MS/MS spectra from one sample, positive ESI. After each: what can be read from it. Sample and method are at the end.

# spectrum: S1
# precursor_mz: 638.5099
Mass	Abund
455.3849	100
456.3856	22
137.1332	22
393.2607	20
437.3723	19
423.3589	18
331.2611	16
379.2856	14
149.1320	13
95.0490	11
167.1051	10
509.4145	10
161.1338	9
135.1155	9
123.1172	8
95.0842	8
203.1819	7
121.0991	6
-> By mass alone: 149.1320 C11H17+, 135.1155 C10H15+, 95.0842 C7H11+, 95.0490 C6H7O+. Retention time: 17.6 min.

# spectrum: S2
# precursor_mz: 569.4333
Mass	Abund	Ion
109.1009	100	C8H13+
569.4365	33	precursor
409.3817	30	C30H49+
127.1109	28	C8H15O+
177.1636	26	C13H21+
410.3850	20
203.1784	17	C15H23+
221.1527	15	C14H21O2+
121.1020	15
137.1337	14
157.1014	13
107.0855	12	C8H11+
295.2273	12
135.1157	12	C10H15+
145.1017	12
119.0845	11	C9H11+
277.2169	10
211.1460	10	C16H19+
-> C40H57O2+; most likely C40H56O2 as [M+H]+. No structure assigned. This scan alone may not settle the call. Confidence 0.84. Retention time: 17.4 min.
Chance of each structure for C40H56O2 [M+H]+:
Zeaxanthin, CC(C=CC=C(C)C=CC1=C(C)CC(O)CC1(C)C)=CC=CC=C(C)C=CC=C(C)C=CC1=C(C)CC(O)CC1(C)C, p=0.26
CC(C=CC=C(C)C=CC1=C(C)CCCC1(C)C)=CC=CC=C(C)C=CC=C(C)C1=CC2C(C)(C)CC(O)CC2(C)O1, p=0.04
Cryptocapsin, CC(C=CC=C(C)C=CC(=O)C1(C)CC(O)CC1(C)C)=CC=CC=C(C)C=CC=C(C)C=CC1=C(C)CCCC1(C)C, p=0.03
none of these, p=0.67

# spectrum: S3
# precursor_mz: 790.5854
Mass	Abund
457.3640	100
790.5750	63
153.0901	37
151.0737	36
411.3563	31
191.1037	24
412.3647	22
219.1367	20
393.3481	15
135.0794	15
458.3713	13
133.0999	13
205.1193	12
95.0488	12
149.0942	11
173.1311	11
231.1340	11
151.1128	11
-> By mass alone: 173.1311 C13H17+, 135.0794 C9H11O+, 133.0999 C10H13+, 95.0488 C6H7O+. Retention time: 17.4 min.

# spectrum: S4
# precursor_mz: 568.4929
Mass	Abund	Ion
295.2256	100	C18H31O3+
277.2166	90
195.1361	28	C12H19O2+
239.2346	25	C16H31O+
155.1055	24	C9H15O2+
109.1004	22	C8H13+
211.1325	19	C12H19O3+
81.0707	18
149.1320	16	C11H17+
189.1113	15	C9H17O4+
123.1153	15	C9H15+
173.1155	14	C9H17O3+
139.1115	13	C9H15O+
125.0950	13	C8H13O+
135.1168	11	C10H15+
159.1153	10	C12H15+
296.2285	10
278.2167	10
-> C34H66NO5+; most likely C34H62O5 as [M+NH4]+. No structure assigned. Confidence 0.76. Retention time: 17.4 min.

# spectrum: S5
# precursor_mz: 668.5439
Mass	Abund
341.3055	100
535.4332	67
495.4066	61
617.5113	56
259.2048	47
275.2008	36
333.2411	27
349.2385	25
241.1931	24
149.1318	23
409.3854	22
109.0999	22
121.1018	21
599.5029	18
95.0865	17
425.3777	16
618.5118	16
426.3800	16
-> The ion is C39H74NO7+. Retention time: 17.3 min.

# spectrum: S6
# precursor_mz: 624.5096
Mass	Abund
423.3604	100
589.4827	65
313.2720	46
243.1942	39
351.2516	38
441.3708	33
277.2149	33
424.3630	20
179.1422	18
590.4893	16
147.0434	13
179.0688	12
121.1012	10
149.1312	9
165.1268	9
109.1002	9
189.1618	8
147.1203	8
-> By mass alone: 165.1268 C11H17O+, 149.1312 C11H17+, 109.1002 C8H13+. Retention time: 17.4 min.

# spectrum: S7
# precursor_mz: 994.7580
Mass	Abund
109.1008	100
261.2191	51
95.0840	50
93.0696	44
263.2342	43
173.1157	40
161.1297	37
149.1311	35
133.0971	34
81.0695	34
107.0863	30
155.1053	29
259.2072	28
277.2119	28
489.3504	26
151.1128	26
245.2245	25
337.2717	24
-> By mass alone: 149.1311 C11H17+, 109.1008 C8H13+, 93.0696 C7H9+, 81.0695 C6H9+. Retention time: 17.7 min.

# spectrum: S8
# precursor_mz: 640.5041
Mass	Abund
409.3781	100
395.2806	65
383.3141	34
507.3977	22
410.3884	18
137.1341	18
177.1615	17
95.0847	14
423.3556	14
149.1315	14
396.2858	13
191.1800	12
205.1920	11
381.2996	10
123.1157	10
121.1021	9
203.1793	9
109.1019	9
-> By mass alone: 149.1315 C11H17+, 123.1157 C9H15+, 95.0847 C7H11+. Retention time: 17.9 min.

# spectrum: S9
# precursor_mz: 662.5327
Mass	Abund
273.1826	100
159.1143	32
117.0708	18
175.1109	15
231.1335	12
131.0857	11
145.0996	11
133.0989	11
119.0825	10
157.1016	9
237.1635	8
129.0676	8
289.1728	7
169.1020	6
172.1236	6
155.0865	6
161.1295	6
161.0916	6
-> By mass alone: 145.0996 C11H13+. Retention time: 17.6 min.

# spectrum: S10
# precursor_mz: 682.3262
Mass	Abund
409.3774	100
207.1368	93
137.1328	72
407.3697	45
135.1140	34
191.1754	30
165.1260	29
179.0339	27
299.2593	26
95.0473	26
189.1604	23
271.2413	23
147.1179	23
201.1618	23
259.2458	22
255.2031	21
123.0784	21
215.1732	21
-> No confident match or formula. Retention time: 17.7 min.

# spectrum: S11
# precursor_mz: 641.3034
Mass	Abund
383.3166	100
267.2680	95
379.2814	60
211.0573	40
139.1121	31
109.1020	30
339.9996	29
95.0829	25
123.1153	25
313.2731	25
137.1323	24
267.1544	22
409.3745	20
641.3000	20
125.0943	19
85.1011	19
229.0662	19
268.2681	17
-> By mass alone: 137.1323 C10H17+, 123.1153 C9H15+, 85.1011 C6H13+. Retention time: 17.7 min.

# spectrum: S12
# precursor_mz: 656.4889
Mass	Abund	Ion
407.3647	100	C30H47+
441.3715	58	C30H49O2+
203.1783	42	C15H23+
325.2867	41	C24H37+
217.1930	20	C16H25+
109.0991	19
408.3668	19
177.1631	16	C13H21+
229.1955	15
191.1776	14	C14H23+
149.1305	14
163.1474	14	C12H19+
299.2716	13	C22H35+
95.0845	12	C7H11+
147.1156	12	C11H15+
189.1617	12	C14H21+
107.0849	12	C8H11+
187.1476	12	C14H19+
-> Best ion formula, uncertain: C40H66NO6+. Confidence 0.75. Retention time: 17.7 min.

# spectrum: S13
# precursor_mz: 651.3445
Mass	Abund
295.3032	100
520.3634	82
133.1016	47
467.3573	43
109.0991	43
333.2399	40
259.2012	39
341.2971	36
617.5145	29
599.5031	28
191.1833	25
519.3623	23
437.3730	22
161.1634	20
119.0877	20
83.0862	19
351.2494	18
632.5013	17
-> By mass alone: 161.1634 C8H21N2O+. Retention time: 17.6 min.

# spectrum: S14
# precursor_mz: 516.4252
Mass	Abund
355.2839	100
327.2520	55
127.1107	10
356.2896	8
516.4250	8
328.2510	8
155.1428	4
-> The ion is C29H58NO6+. Retention time: 17.2 min.

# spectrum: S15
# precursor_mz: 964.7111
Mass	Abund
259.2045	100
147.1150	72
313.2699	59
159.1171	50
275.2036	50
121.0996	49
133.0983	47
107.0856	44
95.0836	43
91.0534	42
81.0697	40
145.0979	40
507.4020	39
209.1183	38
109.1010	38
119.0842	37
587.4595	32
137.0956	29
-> By mass alone: 137.0956 C9H13O+, 119.0842 C9H11+, 109.1010 C8H13+, 91.0534 C7H7+, 81.0697 C6H9+. Commonly read as 91.0534 (benzyl or tropylium), though other structures fit. Retention time: 17.7 min.

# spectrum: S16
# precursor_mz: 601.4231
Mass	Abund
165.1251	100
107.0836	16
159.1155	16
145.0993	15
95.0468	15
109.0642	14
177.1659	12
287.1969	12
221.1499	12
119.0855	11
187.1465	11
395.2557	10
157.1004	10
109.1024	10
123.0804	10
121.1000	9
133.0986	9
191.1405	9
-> By mass alone: 159.1155 C12H15+, 157.1004 C12H13+, 119.0855 C9H11+, 109.0642 C7H9O+. Retention time: 17.8 min.

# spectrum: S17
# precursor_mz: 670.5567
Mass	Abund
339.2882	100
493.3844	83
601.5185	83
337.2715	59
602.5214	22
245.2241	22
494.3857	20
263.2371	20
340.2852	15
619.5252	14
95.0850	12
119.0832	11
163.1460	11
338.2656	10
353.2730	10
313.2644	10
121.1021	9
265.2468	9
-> C39H76NO7+; most likely C39H72O7 as [M+NH4]+. No structure assigned. Retention time: 17.6 min.

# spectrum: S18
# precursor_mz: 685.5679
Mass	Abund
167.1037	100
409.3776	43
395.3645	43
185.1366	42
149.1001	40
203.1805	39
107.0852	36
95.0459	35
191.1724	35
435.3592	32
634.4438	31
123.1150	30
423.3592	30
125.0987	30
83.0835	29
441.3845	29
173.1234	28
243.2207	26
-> Best ion formula, uncertain: C39H77N2O7+. Another ion of the same compound would help confirm this. Retention time: 17.6 min.

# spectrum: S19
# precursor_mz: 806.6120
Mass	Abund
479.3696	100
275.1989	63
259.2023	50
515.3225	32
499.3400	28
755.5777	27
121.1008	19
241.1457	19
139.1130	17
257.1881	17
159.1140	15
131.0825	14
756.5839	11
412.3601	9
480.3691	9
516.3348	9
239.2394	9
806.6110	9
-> No confident match or formula. Retention time: 17.9 min.

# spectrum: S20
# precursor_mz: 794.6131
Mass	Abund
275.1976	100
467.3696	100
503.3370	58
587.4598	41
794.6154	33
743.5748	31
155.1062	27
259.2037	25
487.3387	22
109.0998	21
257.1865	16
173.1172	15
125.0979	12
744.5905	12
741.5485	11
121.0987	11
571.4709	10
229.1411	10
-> By mass alone: 155.1062 C9H15O2+, 109.0998 C8H13+. Retention time: 17.9 min.

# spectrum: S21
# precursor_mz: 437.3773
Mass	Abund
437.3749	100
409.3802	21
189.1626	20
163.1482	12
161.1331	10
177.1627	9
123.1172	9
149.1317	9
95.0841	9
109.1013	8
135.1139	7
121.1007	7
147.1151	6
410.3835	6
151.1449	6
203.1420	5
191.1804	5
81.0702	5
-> Best ion formula, uncertain: C31H49O+. Retention time: 17.6 min.

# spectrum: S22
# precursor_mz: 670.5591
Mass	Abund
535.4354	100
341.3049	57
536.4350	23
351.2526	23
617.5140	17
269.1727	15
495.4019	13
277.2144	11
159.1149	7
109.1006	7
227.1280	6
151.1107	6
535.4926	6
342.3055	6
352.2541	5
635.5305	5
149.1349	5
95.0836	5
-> Best ion formula, uncertain: C39H76NO7+. This scan alone may not settle the call. Retention time: 17.2 min.

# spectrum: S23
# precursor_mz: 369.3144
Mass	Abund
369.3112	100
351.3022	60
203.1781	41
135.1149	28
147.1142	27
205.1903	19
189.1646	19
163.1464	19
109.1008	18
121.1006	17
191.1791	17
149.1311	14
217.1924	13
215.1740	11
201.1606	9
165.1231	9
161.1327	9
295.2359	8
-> Precursor loses H2O to 351.3022. By mass alone: 163.1464 C12H19+, 149.1311 C11H17+, 109.1008 C8H13+. Retention time: 17.5 min.

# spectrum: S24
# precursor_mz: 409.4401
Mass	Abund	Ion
97.1006	100	C7H13+
111.1156	69	C8H15+
83.0855	32	C6H11+
125.1319	30	C9H17+
85.1017	27
189.1631	18
190.1662	16
153.1610	13
139.1486	13
109.1014	13	C8H13+
137.1322	12	C10H17+
95.0857	11	C7H11+
203.1790	10
163.1475	10
155.1796	9
219.2076	9
99.1170	9	C7H15+
149.1295	9
-> C28H57O+; most likely C28H56O as [M+H]+. No structure assigned. Confidence 0.87. Retention time: 17.3 min.

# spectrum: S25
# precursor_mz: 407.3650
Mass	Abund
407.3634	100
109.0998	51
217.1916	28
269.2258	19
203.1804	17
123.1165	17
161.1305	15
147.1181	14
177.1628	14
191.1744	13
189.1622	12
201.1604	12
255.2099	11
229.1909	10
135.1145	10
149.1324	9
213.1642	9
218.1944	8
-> The ion is C30H47+. Possibly formed in the source. Retention time: 18.0 min.

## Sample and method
Source: Euphorbia acanthothamnos
Instrument: maXis
Preparation in this study: Frozen whole plants ground, extracted with ethyl acetate then acetonitrile under sonication, redissolved at 10 mg/ml in methanol/acetonitrile 3:7 with ammonium formate; qTOF maXis II, ESI positive, reverse phase C18.
Study design: Pooled ethyl acetate extracts of 43 Euphorbia species from a botanical garden greenhouse were profiled by LC-MS/MS to compare specialized metabolite diversity across species and subgeneric clades. The design is a species survey with one pooled extract per species.
Material: whole plant, pooled specimens
Setting: botanical garden greenhouse
Method: LC-MS/MS reverse phase C18, ESI positive, qTOF maXis II
Extract: ethyl acetate then acetonitrile
Project: Metabolomic profiles of 43 Euphorbia species
Repository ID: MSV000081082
